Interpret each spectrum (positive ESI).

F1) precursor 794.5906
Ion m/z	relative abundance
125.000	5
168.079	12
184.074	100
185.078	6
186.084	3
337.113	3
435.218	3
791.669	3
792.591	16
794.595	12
Tentative composition C46H83NO7P+. What was isolated is the M+2 isotope of that ion. Observed at 590 s.

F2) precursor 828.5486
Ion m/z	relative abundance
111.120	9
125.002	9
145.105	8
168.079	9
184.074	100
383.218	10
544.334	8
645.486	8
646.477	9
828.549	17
Tentative composition C48H79NO8P+. Observed at 584 s.
Annotated peaks: m/z 168.079 C5H15NO3P+; m/z 184.074 C5H15NO4P+; m/z 383.218 C17H36O7P+; m/z 828.549 precursor

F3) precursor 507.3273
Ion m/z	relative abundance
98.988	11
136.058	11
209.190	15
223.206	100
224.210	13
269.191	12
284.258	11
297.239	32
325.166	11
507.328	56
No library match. Formula: undetermined. Observed at 500 s.

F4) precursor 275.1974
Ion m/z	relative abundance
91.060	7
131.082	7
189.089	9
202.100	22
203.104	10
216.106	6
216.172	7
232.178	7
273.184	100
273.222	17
Tentative composition C16H28NaO2+. This ion alone may not settle the call. Observed at 534 s.

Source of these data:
Species: Tunicata
MS platform: Bruker Maxis qTOF
Preparation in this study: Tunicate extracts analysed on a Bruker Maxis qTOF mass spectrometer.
Method: Bruker Maxis qTOF
Material: tunicate extract
Setting: South Africa marine collection
Project: South African Tunicate Collection
